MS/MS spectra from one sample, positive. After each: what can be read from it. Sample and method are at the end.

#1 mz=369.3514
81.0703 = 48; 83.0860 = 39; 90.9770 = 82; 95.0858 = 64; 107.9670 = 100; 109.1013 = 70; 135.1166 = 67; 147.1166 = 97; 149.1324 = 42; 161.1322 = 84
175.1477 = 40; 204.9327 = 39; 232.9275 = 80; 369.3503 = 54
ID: The ion is C27H45+. Class: Steroids and steroid derivatives. Eluted at 279 s.
Peak formulas, by exact mass: 81.0703 C6H9+; 83.0860 C6H11+; 95.0858 C7H11+; 109.1013 C8H13+; 135.1166 C10H15+; 147.1166 C11H15+; 149.1324 C11H17+; 161.1322 C12H17+; 175.1477 C13H19+; 369.3503 precursor

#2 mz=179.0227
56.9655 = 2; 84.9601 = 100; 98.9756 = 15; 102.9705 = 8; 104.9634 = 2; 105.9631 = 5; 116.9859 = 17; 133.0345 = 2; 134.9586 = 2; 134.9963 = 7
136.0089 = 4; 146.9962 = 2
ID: Likely inorganic or metal-containing ion. Eluted at 279 s.

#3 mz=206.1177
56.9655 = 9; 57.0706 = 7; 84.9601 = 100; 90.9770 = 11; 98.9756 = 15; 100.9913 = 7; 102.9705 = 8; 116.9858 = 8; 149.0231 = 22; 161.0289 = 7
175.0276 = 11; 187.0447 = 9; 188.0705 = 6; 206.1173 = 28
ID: Tentative composition C12H16NO2+. Much of the strong signal is not assigned to this ion. Eluted at 280 s.

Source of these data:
Organism or sample type: Nelumbo nucifera
Acquired on: Q Exactive
Study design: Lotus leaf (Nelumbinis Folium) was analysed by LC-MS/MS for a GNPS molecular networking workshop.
Material: leaf
Method: Q Exactive
Title: Workshop molecular network
Repository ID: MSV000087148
